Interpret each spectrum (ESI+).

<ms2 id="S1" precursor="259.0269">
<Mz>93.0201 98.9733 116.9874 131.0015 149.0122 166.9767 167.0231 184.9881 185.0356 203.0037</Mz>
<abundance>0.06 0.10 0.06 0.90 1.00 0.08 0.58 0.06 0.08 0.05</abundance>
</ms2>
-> Reads as metal adduct ion. Confidence 0.82. Observed at 248 s.

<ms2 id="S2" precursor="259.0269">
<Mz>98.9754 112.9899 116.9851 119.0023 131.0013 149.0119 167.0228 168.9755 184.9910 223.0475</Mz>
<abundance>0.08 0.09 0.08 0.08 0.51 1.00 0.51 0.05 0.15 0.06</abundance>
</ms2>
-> Reads as metal adduct ion. Confidence 0.82. Observed at 319 s.

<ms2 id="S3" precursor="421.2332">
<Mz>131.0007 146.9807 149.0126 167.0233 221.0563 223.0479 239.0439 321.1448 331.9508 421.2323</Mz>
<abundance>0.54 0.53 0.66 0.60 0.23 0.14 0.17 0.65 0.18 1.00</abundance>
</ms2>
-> [M+Na]+ of C18H39O7P, probably Tri(butoxyethyl)phosphate, CCCCOCCOP(=O)(OCCOCCCC)OCCOCCCC. Confidence 0.83. Observed at 404 s.
Peak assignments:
421.2323 C18H39NaO7P+ precursor
321.1448 C12H27NaO6P+
146.9807 C2H5NaO4P+
Ranked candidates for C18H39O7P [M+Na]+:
Tri(butoxyethyl)phosphate, CCCCOCCOP(=O)(OCCOCCCC)OCCOCCCC, p=0.83
none of these, p=0.17

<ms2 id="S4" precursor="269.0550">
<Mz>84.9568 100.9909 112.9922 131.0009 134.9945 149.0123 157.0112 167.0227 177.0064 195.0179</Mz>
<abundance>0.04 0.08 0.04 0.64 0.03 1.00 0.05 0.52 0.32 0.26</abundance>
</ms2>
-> Reads as metal adduct ion. Confidence 0.70. Observed at 740 s.

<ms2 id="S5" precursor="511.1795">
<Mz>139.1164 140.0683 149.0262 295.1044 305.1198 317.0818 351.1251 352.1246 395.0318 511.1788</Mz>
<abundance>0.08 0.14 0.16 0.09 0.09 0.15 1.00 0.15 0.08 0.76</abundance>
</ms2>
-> Ion C22H32NaO12+, likely [M+Na]+ of C22H32O12; structure open. A better scan would help confirm this. Confidence 0.91. Observed at 211 s.
Peak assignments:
511.1788 C22H32NaO12+ precursor
351.1251 C12H24NaO10+
317.0818 C11H18NaO9+
305.1198 C11H22NaO8+

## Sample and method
Source given for the study: food metagenome
MS platform: maXis
Preparation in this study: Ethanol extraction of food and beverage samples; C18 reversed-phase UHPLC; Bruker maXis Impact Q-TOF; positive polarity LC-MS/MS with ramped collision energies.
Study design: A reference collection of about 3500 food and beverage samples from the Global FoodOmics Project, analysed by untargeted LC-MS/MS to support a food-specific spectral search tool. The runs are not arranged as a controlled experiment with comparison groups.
Material: food and beverage
Extract: ethanol
Method: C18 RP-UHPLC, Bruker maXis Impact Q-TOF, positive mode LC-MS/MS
Data set: Global Foodomics dataset 3500
Repository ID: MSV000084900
